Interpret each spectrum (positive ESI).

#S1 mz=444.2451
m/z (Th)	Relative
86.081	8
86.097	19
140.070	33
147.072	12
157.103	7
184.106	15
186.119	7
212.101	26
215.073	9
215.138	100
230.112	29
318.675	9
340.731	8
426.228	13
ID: Tentative composition C19H34N5O7+. Confidence 0.63. RT 0.7 min.
Peak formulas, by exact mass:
230.112: C9H16N3O4+
215.138: C10H19N2O3+
184.106: C8H14N3O2+
140.070: C7H10NO2+
86.097: C5H12N+

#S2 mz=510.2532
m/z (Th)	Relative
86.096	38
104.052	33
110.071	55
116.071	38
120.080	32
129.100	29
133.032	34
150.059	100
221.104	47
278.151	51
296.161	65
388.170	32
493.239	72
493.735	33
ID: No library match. Formula: undetermined. Fragments with one fitting formula: 116.071 C5H10NO2+, 86.096 C5H12N+. RT 2.4 min.

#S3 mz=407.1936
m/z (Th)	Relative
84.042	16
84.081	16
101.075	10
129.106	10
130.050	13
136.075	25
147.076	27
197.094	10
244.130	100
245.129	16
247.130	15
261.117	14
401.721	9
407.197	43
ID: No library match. Formula: undetermined. Fragments with one fitting formula: 147.076 C5H11N2O3+, 130.050 C5H8NO3+, 84.081 C5H10N+. RT 0.6 min.

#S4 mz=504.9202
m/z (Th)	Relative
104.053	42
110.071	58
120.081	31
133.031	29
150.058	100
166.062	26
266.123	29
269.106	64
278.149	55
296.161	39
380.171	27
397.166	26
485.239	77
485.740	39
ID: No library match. Formula: undetermined. RT 2.4 min.

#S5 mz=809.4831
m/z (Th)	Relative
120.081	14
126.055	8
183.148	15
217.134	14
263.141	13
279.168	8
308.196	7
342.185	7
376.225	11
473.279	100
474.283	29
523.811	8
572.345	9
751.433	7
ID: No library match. Formula: undetermined. Fragments with one fitting formula: 126.055 C6H8NO2+. RT 3.0 min.

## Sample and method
Study organism: Homo sapiens
Mass spectrometer: maXis
Setting: aerobic
Medium: brain heart infusion broth
Method: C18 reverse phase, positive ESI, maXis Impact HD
Material: culture supernatant
Strain: Staphylococcus warneri SK66
Extract: SPE, 100% methanol elution
Dataset: HMP cultures full set
